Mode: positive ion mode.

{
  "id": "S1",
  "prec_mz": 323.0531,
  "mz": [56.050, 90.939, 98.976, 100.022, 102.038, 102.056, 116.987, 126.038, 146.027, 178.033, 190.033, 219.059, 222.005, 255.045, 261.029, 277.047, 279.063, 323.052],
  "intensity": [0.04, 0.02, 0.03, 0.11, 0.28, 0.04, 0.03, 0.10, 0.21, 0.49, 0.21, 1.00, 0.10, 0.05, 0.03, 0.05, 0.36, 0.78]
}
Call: [M+H]+ of C14H14N2O3S2, probably CN1C(C(=O)O)CSC1c1csc(-c2ccccc2O)n1. Confidence 0.72. Retention 11.7 min.
Annotated peaks: 323.052 = precursor | 279.063 = C13H15N2OS2+ | 277.047 = C13H13N2OS2+ | 222.005 = C10H8NOS2+ | 219.059 = C11H11N2OS+ | 190.033 = C10H8NOS+ | 178.033 = C9H8NOS+ | 146.027 = C5H8NO2S+ | 126.038 = C6H8NS+ | 102.038 = C4H8NS+ | 100.022 = C4H6NS+ | 56.050 = C3H6N+
Candidates for C14H14N2O3S2 [M+H]+, with the chance of each: CN1C(C(=O)O)CSC1c1csc(-c2ccccc2O)n1 (72%) | other (28%)

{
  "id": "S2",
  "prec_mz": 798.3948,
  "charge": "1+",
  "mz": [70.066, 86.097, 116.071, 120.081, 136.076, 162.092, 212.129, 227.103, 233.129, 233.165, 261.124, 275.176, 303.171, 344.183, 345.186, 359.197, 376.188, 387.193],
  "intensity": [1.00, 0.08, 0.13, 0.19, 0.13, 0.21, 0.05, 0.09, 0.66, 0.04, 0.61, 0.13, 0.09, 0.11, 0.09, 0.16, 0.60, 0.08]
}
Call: Tentative composition C40H56N5O12+. Confidence 0.58. Retention 11.7 min.
Annotated peaks: 387.193 = C21H27N2O5+ | 376.188 = C19H26N3O5+ | 359.197 = C20H27N2O4+ | 345.186 = C24H25O2+ | 344.183 = C15H26N3O6+ | 303.171 = C17H23N2O3+ | 275.176 = C16H23N2O2+ | 261.124 = C14H17N2O3+ | 233.165 = C14H21N2O+ | 233.129 = C13H17N2O2+ | 227.103 = C10H15N2O4+ | 212.129 = C11H18NO3+ | 162.092 = C10H12NO+ | 136.076 = C8H10NO+ | 120.081 = C8H10N+ | 116.071 = C5H10NO2+ | 86.097 = C5H12N+ | 70.066 = C4H8N+

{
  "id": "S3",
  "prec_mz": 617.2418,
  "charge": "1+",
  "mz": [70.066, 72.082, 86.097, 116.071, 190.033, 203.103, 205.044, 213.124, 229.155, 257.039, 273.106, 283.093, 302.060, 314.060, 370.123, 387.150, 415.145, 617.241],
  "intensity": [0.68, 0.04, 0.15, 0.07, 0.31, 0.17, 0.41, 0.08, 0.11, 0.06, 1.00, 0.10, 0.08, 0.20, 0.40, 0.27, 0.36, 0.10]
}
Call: By mass alone: 116.071 C5H10NO2+, 86.097 C5H12N+. Possible markers: 86.097 (leucine or isoleucine immonium). Retention 11.7 min.

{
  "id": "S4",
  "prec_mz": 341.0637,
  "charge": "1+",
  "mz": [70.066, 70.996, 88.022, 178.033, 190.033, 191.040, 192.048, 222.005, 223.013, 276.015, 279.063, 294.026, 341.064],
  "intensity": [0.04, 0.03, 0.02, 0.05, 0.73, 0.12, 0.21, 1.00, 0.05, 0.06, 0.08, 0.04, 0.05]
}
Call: Likely formula C14H16N2O4S2 ([M+H]+, ion C14H17N2O4S2+). Confidence 0.90. Retention 11.7 min.
Annotated peaks: 341.064 = precursor | 279.063 = C13H15N2OS2+ | 276.015 = C13H10NO2S2+ | 222.005 = C10H8NOS2+ | 192.048 = C10H10NOS+ | 191.040 = C10H9NOS+• | 190.033 = C10H8NOS+ | 178.033 = C9H8NOS+

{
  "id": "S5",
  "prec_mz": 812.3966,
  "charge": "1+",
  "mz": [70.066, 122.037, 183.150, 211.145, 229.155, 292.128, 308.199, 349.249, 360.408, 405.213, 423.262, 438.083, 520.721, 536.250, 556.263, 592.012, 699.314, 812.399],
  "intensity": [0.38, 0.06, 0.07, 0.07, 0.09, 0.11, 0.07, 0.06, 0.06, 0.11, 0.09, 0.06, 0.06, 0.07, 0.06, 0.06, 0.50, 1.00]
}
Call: Tentatively CCC(C)C(NC(=O)C1CCCN1C(=O)CNC(=O)C1CCCN1C(=O)C(Cc1ccccc1)NC(=O)C1CCCN1C(=O)C(N)Cc1ccc(O)cc1)C(=O)O or a related isomer (C41H55N7O9, [M+Na]+). This ion alone may not settle the call. Confidence 0.62. Retention 11.8 min.
Annotated peaks: 812.399 = precursor | 699.314 = C35H44N6NaO8+ | 308.199 = C19H27NNaO+ | 292.128 = C12H19N3NaO4+ | 229.155 = C11H21N2O3+ | 211.145 = C11H19N2O2+ | 183.150 = C10H19N2O+ | 122.037 = C7H6O2+• | 70.066 = C4H8N+

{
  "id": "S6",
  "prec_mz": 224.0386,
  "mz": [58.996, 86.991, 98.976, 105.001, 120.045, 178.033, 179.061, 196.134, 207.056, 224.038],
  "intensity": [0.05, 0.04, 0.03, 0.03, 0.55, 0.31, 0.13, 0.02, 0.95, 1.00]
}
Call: Tentative composition C10H10NO3S+. May be an in-source fragment. Retention 11.8 min.

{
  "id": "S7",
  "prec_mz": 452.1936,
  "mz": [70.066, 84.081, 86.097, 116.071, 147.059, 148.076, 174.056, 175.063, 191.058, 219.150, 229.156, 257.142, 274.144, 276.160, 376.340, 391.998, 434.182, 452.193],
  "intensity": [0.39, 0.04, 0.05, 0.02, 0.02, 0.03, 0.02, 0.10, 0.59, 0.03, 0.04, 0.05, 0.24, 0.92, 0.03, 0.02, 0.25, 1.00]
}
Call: Likely formula C22H29NO9 ([M+H]+, ion C22H30NO9+). Confidence 0.83. Retention 11.8 min.
Annotated peaks: 452.193 = precursor | 434.182 = C22H28NO8+ | 276.160 = C16H22NO3+ | 274.144 = C16H20NO3+ | 191.058 = C10H9NO3+• | 175.063 = C10H9NO2+• | 86.097 = C5H12N+ | 84.081 = C5H10N+ | 70.066 = C4H8N+

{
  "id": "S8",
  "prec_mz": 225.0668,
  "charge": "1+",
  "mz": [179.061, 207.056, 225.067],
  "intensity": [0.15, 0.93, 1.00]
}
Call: Likely phenazine-1-carboxylic acid, O=C(O)c1cccc2nc3ccccc3nc12 or a close isomer (C13H8N2O2, [M+H]+). Confidence 0.88. Retention 11.9 min.
Annotated peaks: 225.067 = precursor | 207.056 = C13H7N2O+ | 179.061 = C12H7N2+
Candidates for C13H8N2O2 [M+H]+, with the chance of each: phenazine-1-carboxylic acid, O=C(O)c1cccc2nc3ccccc3nc12 (45%) | other (55%)

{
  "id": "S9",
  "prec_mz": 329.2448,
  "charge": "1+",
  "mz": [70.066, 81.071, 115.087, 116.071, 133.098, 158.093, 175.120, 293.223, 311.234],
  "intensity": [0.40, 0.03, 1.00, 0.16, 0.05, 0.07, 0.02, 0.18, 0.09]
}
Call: Likely formula C17H32N2O4 ([M+H]+, ion C17H33N2O4+). Confidence 0.83. Retention 11.9 min.
Annotated peaks: 311.234 = C17H31N2O3+ | 293.223 = C17H29N2O2+ | 133.098 = C5H13N2O2+ | 116.071 = C5H10NO2+ | 115.087 = C5H11N2O+ | 70.066 = C4H8N+

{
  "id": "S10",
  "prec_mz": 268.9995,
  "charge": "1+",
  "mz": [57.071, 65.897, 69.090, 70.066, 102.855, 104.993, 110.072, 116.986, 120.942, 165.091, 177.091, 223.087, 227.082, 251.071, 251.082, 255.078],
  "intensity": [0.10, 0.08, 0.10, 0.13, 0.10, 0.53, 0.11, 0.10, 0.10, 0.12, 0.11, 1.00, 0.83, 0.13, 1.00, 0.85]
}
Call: Reads as salt cluster ion (C6H9O6Na4+). This scan alone may not settle the call. Confidence 0.90. Retention 12.0 min.

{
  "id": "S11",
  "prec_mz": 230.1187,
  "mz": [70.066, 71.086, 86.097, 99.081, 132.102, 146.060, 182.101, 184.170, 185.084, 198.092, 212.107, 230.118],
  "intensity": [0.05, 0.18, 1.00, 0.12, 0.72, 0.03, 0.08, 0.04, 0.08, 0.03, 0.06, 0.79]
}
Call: Tentative composition C14H16NO2+. This ion alone may not settle the call. Retention 12.0 min.

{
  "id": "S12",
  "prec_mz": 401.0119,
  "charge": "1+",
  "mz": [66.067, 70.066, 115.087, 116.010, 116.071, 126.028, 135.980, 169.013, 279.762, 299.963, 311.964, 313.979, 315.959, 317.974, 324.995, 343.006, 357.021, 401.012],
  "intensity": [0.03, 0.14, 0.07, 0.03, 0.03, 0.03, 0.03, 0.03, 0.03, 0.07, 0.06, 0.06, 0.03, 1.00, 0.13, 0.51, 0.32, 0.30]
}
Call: Precursor loses CO2 to 357.021. By mass alone: 115.087 C5H11N2O+. Retention 12.1 min.

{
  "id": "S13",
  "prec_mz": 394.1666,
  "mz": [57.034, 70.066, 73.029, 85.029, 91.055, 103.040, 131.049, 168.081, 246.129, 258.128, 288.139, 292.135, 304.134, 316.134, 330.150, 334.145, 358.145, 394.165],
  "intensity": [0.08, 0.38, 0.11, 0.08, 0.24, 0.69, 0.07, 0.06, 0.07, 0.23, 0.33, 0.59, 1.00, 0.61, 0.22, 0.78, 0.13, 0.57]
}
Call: Likely formula C23H23NO5 ([M+H]+, ion C23H24NO5+). Confidence 0.73. Retention 12.1 min.
Annotated peaks: 394.165 = precursor | 358.145 = C23H20NO3+ | 334.145 = C21H20NO3+ | 330.150 = C22H20NO2+ | 316.134 = C21H18NO2+ | 304.134 = C20H18NO2+ | 292.135 = C19H18NO2+ | 288.139 = C20H18NO+ | 258.128 = C19H16N+ | 246.129 = C18H16N+ | 168.081 = C12H10N+ | 131.049 = C9H7O+ | 103.040 = C4H7O3+ | 91.055 = C7H7+ | 85.029 = C4H5O2+ | 73.029 = C3H5O2+ | 70.066 = C4H8N+ | 57.034 = C3H5O+

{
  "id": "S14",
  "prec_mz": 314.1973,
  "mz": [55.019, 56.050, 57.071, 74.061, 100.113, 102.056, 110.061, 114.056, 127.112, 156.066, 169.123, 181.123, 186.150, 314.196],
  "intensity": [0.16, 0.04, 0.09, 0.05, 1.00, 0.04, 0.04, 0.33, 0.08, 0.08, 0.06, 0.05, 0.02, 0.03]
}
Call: Likely formula C16H27NO5 ([M+H]+, ion C16H28NO5+). Confidence 0.72. Retention 12.1 min.
Annotated peaks: 314.196 = precursor | 181.123 = C11H17O2+ | 169.123 = C10H17O2+ | 156.066 = C7H10NO3+ | 127.112 = C8H15O+ | 114.056 = C5H8NO2+ | 102.056 = C4H8NO2+ | 100.113 = C6H14N+ | 74.061 = C3H8NO+ | 57.071 = C4H9+ | 56.050 = C3H6N+ | 55.019 = C3H3O+

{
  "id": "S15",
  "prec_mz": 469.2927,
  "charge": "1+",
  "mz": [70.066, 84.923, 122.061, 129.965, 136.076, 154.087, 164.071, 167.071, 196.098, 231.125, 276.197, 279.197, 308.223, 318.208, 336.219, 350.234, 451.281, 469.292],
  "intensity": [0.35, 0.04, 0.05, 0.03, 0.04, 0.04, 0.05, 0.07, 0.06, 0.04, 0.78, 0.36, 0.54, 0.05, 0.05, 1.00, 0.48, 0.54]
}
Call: Tentative composition C24H41N2O7+. Confidence 0.61. Retention 12.1 min.
Annotated peaks: 469.292 = precursor | 451.281 = C24H39N2O6+ | 350.234 = C20H32NO4+ | 336.219 = C19H30NO4+ | 318.208 = C19H28NO3+ | 308.223 = C18H30NO3+ | 279.197 = C17H27O3+ | 276.197 = C17H26NO2+ | 196.098 = C10H14NO3+ | 167.071 = C9H11O3+ | 164.071 = C9H10NO2+ | 122.061 = C7H8NO+ | 70.066 = C4H8N+

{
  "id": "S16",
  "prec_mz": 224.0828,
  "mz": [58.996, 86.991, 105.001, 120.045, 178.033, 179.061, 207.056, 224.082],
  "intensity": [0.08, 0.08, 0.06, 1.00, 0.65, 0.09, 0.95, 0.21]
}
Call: Likely phenazine-1-carboxamide, NC(=O)c1cccc2nc3ccccc3nc12 or a close isomer (C13H9N3O, [M+H]+). Confidence 0.70. Retention 12.1 min.
Annotated peaks: 224.082 = precursor | 207.056 = C13H7N2O+ | 179.061 = C12H7N2+ | 120.045 = C7H6NO+
Candidates for C13H9N3O [M+H]+, with the chance of each: phenazine-1-carboxamide, NC(=O)c1cccc2nc3ccccc3nc12 (30%) | other (70%)

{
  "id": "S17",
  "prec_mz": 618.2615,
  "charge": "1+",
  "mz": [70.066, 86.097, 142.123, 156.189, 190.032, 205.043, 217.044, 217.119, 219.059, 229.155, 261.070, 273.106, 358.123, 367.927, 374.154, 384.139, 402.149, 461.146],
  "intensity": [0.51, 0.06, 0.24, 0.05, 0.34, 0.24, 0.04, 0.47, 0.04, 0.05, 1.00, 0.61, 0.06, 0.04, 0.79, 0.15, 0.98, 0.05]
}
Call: By mass alone: 142.123 C8H16NO+, 86.097 C5H12N+. Retention 12.2 min.

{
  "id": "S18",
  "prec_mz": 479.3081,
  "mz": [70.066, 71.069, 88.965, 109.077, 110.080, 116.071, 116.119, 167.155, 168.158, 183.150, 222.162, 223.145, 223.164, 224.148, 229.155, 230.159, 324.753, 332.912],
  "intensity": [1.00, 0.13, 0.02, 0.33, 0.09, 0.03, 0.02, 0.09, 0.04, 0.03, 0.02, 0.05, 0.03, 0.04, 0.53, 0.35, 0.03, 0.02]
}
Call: By mass alone: 167.155 C10H19N2+, 109.077 C6H9N2+. Retention 12.2 min.

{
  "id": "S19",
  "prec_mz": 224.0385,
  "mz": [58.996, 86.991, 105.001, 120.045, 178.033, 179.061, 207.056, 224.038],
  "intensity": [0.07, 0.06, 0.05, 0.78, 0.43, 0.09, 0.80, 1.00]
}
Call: Composition C10H10NO3S+; not identified further. Confidence 1.00. Retention 12.2 min.
Annotated peaks: 224.038 = precursor | 178.033 = C9H8NOS+ | 120.045 = C7H6NO+ | 105.001 = C3H5O2S+ | 86.991 = C3H3OS+ | 58.996 = C2H3S+

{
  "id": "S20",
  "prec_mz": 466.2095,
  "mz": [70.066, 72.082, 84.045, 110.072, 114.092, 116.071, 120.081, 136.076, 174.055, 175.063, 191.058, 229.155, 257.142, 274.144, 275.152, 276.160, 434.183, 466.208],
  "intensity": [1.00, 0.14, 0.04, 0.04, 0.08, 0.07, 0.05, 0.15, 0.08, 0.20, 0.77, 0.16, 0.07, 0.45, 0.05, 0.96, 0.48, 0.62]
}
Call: Tentative composition C23H32NO9+. Confidence 0.58. Retention 12.2 min.
Annotated peaks: 466.208 = precursor | 434.183 = C22H28NO8+ | 276.160 = C16H22NO3+ | 274.144 = C16H20NO3+ | 191.058 = C10H9NO3+• | 175.063 = C10H9NO2+• | 174.055 = C10H8NO2+ | 136.076 = C8H10NO+ | 120.081 = C8H10N+ | 116.071 = C5H10NO2+ | 114.092 = C6H12NO+ | 84.045 = C4H6NO+ | 72.082 = C4H10N+ | 70.066 = C4H8N+

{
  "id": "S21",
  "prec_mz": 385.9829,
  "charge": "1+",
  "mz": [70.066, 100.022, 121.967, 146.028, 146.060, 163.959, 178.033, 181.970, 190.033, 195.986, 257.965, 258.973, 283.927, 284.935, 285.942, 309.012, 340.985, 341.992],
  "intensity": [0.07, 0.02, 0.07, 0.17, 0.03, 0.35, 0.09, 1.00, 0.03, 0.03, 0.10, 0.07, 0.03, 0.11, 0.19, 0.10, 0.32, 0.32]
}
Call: Reads as inorganic or metal-containing ion. Confidence 0.80. Retention 12.2 min.

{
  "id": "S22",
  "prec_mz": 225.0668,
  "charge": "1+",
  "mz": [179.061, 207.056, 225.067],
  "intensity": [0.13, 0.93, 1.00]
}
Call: Likely phenazine-1-carboxylic acid, O=C(O)c1cccc2nc3ccccc3nc12 or a close isomer (C13H8N2O2, [M+H]+). Class: Diazanaphthalenes. Confidence 0.88. Retention 12.2 min.
Annotated peaks: 225.067 = precursor | 207.056 = C13H7N2O+ | 179.061 = C12H7N2+
Candidates for C13H8N2O2 [M+H]+, with the chance of each: phenazine-1-carboxylic acid, O=C(O)c1cccc2nc3ccccc3nc12 (45%) | other (55%)

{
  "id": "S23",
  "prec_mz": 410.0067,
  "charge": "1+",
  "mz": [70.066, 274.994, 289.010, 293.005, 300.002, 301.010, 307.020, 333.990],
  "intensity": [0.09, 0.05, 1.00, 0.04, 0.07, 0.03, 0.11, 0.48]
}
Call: Tentative formulas, best first: C16H7F3N3O5S+ (75% of fragment height). Retention 12.3 min.

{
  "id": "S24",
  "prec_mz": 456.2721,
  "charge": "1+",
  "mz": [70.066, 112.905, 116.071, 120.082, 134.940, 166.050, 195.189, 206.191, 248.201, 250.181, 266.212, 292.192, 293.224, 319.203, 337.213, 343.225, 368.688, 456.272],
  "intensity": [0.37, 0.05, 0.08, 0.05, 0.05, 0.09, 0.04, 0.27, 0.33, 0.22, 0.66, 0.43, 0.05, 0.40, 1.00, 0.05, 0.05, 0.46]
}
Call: Tentative formulas, best first: C22H38N3O7+ (71% of fragment height). By mass alone: 116.071 C5H10NO2+. Retention 12.3 min.

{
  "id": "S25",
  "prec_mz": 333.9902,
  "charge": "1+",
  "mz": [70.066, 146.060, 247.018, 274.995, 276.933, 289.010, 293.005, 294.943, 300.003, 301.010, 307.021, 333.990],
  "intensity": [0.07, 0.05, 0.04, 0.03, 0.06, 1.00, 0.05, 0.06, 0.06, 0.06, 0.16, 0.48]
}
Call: Tentative formulas, best first: C15H13BrNOS+ (64% of fragment height); C10H9ClN3O6S+ (64% of fragment height). Retention 12.3 min.

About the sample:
Sample origin: Pseudomonas putida
Acquired on: Q Exactive
Preparation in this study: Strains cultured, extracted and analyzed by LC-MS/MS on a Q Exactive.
Strain: NA-1
Title: Tiny Earth JGI strains Batch 1
Tags: Tiny Earth, JGI, Antibiotic Discovery
